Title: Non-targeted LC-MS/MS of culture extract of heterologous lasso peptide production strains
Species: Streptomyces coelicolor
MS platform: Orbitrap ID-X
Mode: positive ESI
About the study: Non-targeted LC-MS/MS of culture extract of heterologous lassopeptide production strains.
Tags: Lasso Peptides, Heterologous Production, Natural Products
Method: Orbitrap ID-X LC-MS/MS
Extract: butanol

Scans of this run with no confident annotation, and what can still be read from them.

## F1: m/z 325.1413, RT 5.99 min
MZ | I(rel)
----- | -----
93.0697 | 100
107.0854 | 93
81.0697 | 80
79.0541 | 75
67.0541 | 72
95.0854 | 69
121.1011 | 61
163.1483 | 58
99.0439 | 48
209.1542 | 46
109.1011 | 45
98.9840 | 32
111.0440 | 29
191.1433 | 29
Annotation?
Formula candidates: C13H26O7P+ 0.60; C18H22NaO4+ 0.10. The first would be C13H25O7P as [M+H]+. If C13H26O7P+: peaks explained: 163.1483 C12H19+, 121.1011 C9H13+, 111.0440 C6H7O2+, 109.1011 C8H13+, 107.0854 C8H11+, 99.0439 C5H7O2+, 98.9840 H4O4P+, 95.0854 C7H11+, 93.0697 C7H9+, 81.0697 C6H9+, 79.0541 C6H7+, 67.0541 C5H7+.

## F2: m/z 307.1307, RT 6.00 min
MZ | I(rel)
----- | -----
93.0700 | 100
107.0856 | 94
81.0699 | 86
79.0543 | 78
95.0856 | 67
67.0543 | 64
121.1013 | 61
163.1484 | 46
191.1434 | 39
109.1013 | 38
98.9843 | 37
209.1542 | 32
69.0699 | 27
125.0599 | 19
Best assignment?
Neutral losses: H3PO4 to 209.1542. Low-mass fragments fit 163.1484 C12H19+, 125.0599 C7H9O2+, 121.1013 C9H13+, 109.1013 C8H13+, 107.0856 C8H11+, 95.0856 C7H11+, 93.0700 C7H9+, 81.0699 C6H9+, 79.0543 C6H7+, 69.0699 C5H9+, 67.0543 C5H7+. Formula candidates: C13H24O6P+ 0.38.

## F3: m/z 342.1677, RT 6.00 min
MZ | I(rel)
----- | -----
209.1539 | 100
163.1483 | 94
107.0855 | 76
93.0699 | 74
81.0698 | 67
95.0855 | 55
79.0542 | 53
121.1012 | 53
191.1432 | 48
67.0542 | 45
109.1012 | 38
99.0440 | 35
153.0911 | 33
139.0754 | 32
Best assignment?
Tentatively the lipid LPE 8:0 (C13H28NO7P, [M+H]+). A better scan would help confirm this.
Annotated peaks: 163.1483: C12H19+ | 153.0911: C9H13O2+ | 139.0754: C8H11O2+ | 121.1012: C9H13+ | 109.1012: C8H13+ | 107.0855: C8H11+ | 99.0440: C5H7O2+ | 95.0855: C7H11+ | 93.0699: C7H9+ | 81.0698: C6H9+ | 79.0542: C6H7+ | 67.0542: C5H7+

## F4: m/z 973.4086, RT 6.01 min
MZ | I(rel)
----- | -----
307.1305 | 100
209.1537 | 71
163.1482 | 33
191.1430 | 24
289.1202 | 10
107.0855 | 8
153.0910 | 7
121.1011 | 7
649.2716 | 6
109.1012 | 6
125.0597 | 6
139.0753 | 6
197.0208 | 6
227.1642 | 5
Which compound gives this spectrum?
Low-mass fragments fit 163.1482 C12H19+, 125.0597 C7H9O2+, 121.1011 C9H13+, 109.1012 C8H13+, 107.0855 C8H11+.

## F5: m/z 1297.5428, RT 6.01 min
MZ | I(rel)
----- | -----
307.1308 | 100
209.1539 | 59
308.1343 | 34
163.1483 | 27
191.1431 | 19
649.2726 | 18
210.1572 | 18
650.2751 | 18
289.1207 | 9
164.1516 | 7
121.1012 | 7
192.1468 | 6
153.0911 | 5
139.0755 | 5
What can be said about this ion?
Low-mass fragments fit 163.1483 C12H19+, 121.1012 C9H13+.

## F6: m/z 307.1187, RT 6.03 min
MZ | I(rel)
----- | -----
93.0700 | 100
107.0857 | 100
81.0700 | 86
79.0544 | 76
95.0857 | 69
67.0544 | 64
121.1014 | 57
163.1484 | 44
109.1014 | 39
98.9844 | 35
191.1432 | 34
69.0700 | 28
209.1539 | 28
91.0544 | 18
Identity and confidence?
Tentative composition C16H19O6+.
Annotated peaks: 191.1432: C13H19O+ | 121.1014: C9H13+ | 109.1014: C8H13+ | 107.0857: C8H11+ | 95.0857: C7H11+ | 93.0700: C7H9+ | 91.0544: C7H7+ | 81.0700: C6H9+ | 79.0544: C6H7+ | 69.0700: C5H9+ | 67.0544: C5H7+

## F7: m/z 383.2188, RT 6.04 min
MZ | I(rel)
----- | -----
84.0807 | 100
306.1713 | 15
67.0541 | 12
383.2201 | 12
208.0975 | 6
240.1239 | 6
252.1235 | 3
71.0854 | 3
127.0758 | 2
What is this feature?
Low-mass fragments fit 84.0807 C5H10N+, 67.0541 C5H7+. Formula candidates: C19H31N2O6+ 0.40.

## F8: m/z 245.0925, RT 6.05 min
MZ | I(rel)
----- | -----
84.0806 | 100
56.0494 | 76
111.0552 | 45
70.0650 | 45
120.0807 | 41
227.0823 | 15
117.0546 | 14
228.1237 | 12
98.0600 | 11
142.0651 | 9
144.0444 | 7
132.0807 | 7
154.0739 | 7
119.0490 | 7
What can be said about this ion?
Composition C13H13N2O3+; not identified further.
Annotated peaks: 227.0823: C13H11N2O2+ (loss of H2O) | 144.0444: C9H6NO+ | 142.0651: C10H8N+ | 132.0807: C9H10N+ | 120.0807: C8H10N+ | 119.0490: C8H7O+ | 117.0546: C5H9O3+ | 111.0552: C5H7N2O+ | 98.0600: C5H8NO+ | 70.0650: C4H8N+ | 56.0494: C3H6N+

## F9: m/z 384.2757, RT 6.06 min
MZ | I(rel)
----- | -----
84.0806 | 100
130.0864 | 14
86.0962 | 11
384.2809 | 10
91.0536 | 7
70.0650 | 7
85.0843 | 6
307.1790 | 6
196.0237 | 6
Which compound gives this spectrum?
Tentative composition C21H38NO5+.
Annotated peaks: 130.0864: C6H12NO2+ | 91.0536: C7H7+ | 86.0962: C5H12N+ | 84.0806: C5H10N+ | 70.0650: C4H8N+

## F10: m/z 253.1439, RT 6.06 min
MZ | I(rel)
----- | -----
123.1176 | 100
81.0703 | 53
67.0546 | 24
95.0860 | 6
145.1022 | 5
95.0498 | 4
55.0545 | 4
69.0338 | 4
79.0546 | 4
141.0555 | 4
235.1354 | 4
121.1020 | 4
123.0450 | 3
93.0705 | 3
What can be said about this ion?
C14H21O4+; most likely C14H20O4 as [M+H]+. No structure assigned.
Annotated peaks: 123.1176: C9H15+ | 95.0860: C7H11+ | 95.0498: C6H7O+ | 81.0703: C6H9+ | 67.0546: C5H7+ | 55.0545: C4H7+

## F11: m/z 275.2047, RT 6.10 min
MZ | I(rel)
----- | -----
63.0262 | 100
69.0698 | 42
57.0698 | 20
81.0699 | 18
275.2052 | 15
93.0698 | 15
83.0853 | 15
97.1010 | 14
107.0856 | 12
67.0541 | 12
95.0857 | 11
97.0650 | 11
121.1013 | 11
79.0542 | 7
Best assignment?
Tentative composition C15H31O2S+.
Annotated peaks: 275.2052: C15H31O2S+ precursor | 121.1013: C9H13+ | 107.0856: C8H11+ | 97.1010: C7H13+ | 97.0650: C6H9O+ | 95.0857: C7H11+ | 93.0698: C7H9+ | 83.0853: C6H11+ | 81.0699: C6H9+ | 79.0542: C6H7+ | 69.0698: C5H9+ | 67.0541: C5H7+ | 63.0262: C2H7S+ | 57.0698: C4H9+

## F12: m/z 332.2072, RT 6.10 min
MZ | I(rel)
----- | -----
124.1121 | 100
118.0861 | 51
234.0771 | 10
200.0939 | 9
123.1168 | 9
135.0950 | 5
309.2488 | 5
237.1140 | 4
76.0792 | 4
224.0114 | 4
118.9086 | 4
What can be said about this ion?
C16H30NO6+; most likely C16H29NO6 as [M+H]+. No structure assigned.
Annotated peaks: 124.1121: C8H14N+ | 123.1168: C9H15+ | 118.0861: C5H12NO2+

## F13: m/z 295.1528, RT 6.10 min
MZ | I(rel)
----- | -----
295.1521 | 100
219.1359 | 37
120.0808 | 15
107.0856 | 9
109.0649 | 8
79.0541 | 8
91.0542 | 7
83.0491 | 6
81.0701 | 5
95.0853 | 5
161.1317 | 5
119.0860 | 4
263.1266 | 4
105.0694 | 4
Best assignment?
Neutral losses: CH4O to 263.1266. Low-mass fragments fit 120.0808 C8H10N+, 119.0860 C9H11+, 109.0649 C7H9O+, 107.0856 C8H11+, 105.0694 C8H9+, 95.0853 C7H11+, 91.0542 C7H7+, 83.0491 C5H7O+, 81.0701 C6H9+, 79.0541 C6H7+.

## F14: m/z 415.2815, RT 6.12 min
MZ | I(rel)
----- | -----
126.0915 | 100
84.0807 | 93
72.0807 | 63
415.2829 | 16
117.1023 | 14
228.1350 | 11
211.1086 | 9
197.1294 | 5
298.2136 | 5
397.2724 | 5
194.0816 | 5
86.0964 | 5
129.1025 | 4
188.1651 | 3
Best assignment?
Low-mass fragments fit 126.0915 C7H12NO+, 117.1023 C5H13N2O+, 84.0807 C5H10N+, 72.0807 C4H10N+.

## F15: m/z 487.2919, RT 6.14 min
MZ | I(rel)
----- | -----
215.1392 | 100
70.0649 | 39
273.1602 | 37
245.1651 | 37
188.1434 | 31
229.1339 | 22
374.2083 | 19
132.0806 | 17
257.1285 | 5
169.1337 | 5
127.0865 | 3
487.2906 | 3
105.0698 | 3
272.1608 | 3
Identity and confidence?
C26H39N4O5+; most likely C26H38N4O5 as [M+H]+. No structure assigned.
Annotated peaks: 487.2906: C26H39N4O5+ precursor | 374.2083: C20H28N3O4+ | 273.1602: C16H21N2O2+ | 257.1285: C15H17N2O2+ | 245.1651: C15H21N2O+ | 229.1339: C14H17N2O+ | 215.1392: C10H19N2O3+ | 188.1434: C13H18N+ | 169.1337: C9H17N2O+ | 132.0806: C9H10N+ | 70.0649: C4H8N+

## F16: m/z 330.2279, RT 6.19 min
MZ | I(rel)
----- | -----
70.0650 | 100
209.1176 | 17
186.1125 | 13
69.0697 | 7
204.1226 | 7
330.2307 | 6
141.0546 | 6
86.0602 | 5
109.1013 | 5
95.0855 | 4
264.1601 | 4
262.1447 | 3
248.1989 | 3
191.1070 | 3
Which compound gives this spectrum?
Tentative composition C17H32NO5+.
Annotated peaks: 330.2307: C17H32NO5+ precursor | 204.1226: C9H18NO4+ | 186.1125: C9H16NO3+ | 141.0546: C7H9O3+ | 109.1013: C8H13+ | 95.0855: C7H11+ | 86.0602: C4H8NO+ | 70.0650: C4H8N+ | 69.0697: C5H9+

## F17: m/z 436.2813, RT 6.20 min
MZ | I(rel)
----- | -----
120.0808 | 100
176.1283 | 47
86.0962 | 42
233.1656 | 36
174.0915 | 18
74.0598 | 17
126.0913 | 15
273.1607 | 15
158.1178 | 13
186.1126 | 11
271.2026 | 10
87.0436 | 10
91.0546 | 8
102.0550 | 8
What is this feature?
Formula candidates: C23H38N3O5+ 0.62; C21H43NO6P+ 0.08. The first would be C23H37N3O5 as [M+H]+. If C23H38N3O5+: main product ions: 273.1607 C16H21N2O2+, 271.2026 C14H27N2O3+, 233.1656 C14H21N2O+, 186.1126 C9H16NO3+, 176.1283 C8H18NO3+, 174.0915 C11H12NO+, 158.1178 C8H16NO2+, 126.0913 C7H12NO+, 120.0808 C8H10N+, 102.0550 C4H8NO2+, 91.0546 C7H7+, 87.0436 C4H7O2+, 86.0962 C5H12N+, 74.0598 C3H8NO+.

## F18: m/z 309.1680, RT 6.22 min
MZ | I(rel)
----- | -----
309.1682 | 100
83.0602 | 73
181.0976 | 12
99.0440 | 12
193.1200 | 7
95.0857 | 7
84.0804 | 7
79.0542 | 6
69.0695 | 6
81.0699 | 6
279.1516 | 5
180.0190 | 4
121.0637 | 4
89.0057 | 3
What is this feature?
Low-mass fragments fit 99.0440 C5H7O2+, 95.0857 C7H11+, 84.0804 C5H10N+, 83.0602 C4H7N2+, 81.0699 C6H9+, 79.0542 C6H7+, 69.0695 C5H9+.

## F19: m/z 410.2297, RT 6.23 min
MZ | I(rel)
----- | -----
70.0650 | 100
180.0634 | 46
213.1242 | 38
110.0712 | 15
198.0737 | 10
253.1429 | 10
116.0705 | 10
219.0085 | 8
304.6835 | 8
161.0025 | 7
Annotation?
[M+H]+ of C20H31N3O6; probably CC(C)(C)OC(=O)N1CCCC1C(=O)N1CCCC1C(=O)N1CCCC1C(=O)O or a near isomer.
Annotated peaks: 253.1429: C14H21O4+ | 213.1242: C10H17N2O3+ | 116.0705: C5H10NO2+ | 110.0712: C5H8N3+ | 70.0650: C4H8N+
Structure candidates for C20H31N3O6 [M+H]+, most likely first: CC(C)(C)OC(=O)N1CCCC1C(=O)N1CCCC1C(=O)N1CCCC1C(=O)O (70%) | other (30%)

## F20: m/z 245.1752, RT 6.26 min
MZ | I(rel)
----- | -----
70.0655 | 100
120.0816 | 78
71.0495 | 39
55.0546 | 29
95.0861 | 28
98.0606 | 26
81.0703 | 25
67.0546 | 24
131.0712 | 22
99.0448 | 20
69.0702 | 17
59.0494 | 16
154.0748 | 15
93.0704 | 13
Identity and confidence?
Low-mass fragments fit 95.0861 C7H11+, 81.0703 C6H9+, 71.0495 C4H7O+, 70.0655 C4H8N+, 69.0702 C5H9+, 67.0546 C5H7+, 59.0494 C3H7O+, 55.0546 C4H7+.

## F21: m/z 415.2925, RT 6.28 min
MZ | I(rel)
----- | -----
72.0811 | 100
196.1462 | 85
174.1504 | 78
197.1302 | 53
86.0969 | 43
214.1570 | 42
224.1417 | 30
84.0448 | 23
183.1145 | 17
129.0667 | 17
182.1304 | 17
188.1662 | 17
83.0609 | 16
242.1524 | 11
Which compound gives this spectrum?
Low-mass fragments fit 86.0969 C5H12N+, 84.0448 C4H6NO+, 83.0609 C4H7N2+, 72.0811 C4H10N+.

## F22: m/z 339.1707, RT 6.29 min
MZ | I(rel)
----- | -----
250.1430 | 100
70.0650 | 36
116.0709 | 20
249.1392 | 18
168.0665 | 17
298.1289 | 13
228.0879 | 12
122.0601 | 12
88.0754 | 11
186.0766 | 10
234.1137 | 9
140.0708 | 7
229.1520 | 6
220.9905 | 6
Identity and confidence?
Tentative composition C20H23N2O3+.
Annotated peaks: 250.1430: C14H20NO3+ (loss of C6H3N) | 249.1392: C17H17N2+ (loss of C3H6O3) | 140.0708: C7H10NO2+ | 122.0601: C7H8NO+ | 116.0709: C5H10NO2+ | 88.0754: C4H10NO+ | 70.0650: C4H8N+

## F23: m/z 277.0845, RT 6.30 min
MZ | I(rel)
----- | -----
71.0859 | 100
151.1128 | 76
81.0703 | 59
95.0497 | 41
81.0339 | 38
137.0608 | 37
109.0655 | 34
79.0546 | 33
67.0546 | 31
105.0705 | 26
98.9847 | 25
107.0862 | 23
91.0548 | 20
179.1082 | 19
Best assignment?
Neutral losses: H3PO4 to 179.1082. Low-mass fragments fit 107.0862 C8H11+, 95.0497 C6H7O+, 91.0548 C7H7+, 81.0703 C6H9+, 81.0339 C5H5O+, 79.0546 C6H7+, 71.0859 C5H11+, 67.0546 C5H7+.

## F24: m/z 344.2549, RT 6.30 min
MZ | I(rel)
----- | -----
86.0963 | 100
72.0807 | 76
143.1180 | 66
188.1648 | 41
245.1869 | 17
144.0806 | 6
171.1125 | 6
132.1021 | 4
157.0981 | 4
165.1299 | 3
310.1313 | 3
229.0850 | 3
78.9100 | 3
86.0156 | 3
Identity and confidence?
C17H34N3O4+; most likely C17H33N3O4 as [M+H]+. No structure assigned.
Annotated peaks: 188.1648: C10H22NO2+ | 171.1125: C8H15N2O2+ | 144.0806: C10H10N+ | 143.1180: C7H15N2O+ | 132.1021: C6H14NO2+ | 86.0963: C5H12N+ | 72.0807: C4H10N+
Structure candidates for C17H33N3O4 [M+H]+, most likely first: Leu-Val-Ile, CCC(C)C(NC(=O)C(NC(=O)C(N)CC(C)C)C(C)C)C(=O)O (14%) | Val-Ile-Ile, CCC(C)C(NC(=O)C(NC(=O)C(N)C(C)C)C(C)CC)C(=O)O (11%) | Ile-Val-Ile, CCC(C)C(N)C(=O)NC(C(=O)NC(C(=O)O)C(C)CC)C(C)C (10%) | Val-Ile-Leu, CCC(C)C(NC(=O)C(N)C(C)C)C(=O)NC(CC(C)C)C(=O)O (8%) | Ile-Val-Leu, CCC(C)C(N)C(=O)NC(C(=O)NC(CC(C)C)C(=O)O)C(C)C (6%) | other (51%)

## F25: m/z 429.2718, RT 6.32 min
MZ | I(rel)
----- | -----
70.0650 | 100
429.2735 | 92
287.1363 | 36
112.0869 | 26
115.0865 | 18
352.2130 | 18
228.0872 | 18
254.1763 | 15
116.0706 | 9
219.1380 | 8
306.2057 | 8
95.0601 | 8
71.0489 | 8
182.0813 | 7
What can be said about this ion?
Low-mass fragments fit 116.0706 C5H10NO2+, 115.0865 C5H11N2O+, 112.0869 C5H10N3+, 95.0601 C5H7N2+, 71.0489 C4H7O+, 70.0650 C4H8N+. Formula candidates: C20H37N4O6+ 0.16.

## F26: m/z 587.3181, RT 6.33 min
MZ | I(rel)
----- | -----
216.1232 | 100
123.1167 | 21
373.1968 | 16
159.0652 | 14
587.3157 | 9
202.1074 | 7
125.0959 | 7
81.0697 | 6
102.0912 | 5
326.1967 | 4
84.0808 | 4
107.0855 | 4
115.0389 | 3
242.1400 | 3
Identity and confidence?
Low-mass fragments fit 159.0652 C7H11O4+, 125.0959 C8H13O+, 123.1167 C9H15+, 102.0912 C5H12NO+, 81.0697 C6H9+. Formula candidates: C28H47N2O11+ 0.45.

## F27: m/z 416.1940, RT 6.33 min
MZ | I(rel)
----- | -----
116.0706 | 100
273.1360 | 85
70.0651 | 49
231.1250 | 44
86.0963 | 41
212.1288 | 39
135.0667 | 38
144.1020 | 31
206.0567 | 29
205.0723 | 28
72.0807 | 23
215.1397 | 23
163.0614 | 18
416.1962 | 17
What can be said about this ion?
C20H26N5O5+; most likely C20H25N5O5 as [M+H]+. No structure assigned.
Annotated peaks: 416.1962: C20H26N5O5+ precursor | 273.1360: C16H19NO3+• | 231.1250: C14H17NO2+• | 215.1397: C10H19N2O3+ | 212.1288: C11H18NO3+ | 206.0567: C9H8N3O3+ | 205.0723: C9H9N4O2+ | 163.0614: C7H7N4O+ | 144.1020: C7H14NO2+ | 135.0667: C6H7N4+ | 116.0706: C5H10NO2+ | 86.0963: C5H12N+ | 72.0807: C4H10N+ | 70.0651: C4H8N+

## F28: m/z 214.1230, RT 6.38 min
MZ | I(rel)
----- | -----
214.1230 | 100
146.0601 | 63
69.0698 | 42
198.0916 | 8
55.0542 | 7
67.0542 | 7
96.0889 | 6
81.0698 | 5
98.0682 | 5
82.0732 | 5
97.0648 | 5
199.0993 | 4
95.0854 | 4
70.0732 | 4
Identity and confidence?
C14H16NO+; most likely C14H15NO as [M+H]+. No structure assigned.
Annotated peaks: 214.1230: C14H16NO+ precursor | 198.0916: C13H12NO+ (loss of CH4) | 146.0601: C9H8NO+ (loss of C5H8) | 97.0648: C6H9O+ | 95.0854: C7H11+ | 81.0698: C6H9+ | 69.0698: C5H9+ | 67.0542: C5H7+ | 55.0542: C4H7+

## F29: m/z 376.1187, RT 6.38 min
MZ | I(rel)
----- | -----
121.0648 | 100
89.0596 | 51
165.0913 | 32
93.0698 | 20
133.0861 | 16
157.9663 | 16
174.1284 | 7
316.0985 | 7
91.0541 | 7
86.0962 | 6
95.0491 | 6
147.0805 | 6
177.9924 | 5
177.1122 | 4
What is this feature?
Low-mass fragments fit 165.0913 C10H13O2+, 133.0861 C6H13O3+, 121.0648 C8H9O+, 95.0491 C6H7O+, 93.0698 C7H9+, 91.0541 C7H7+, 89.0596 C4H9O2+, 86.0962 C5H12N+.
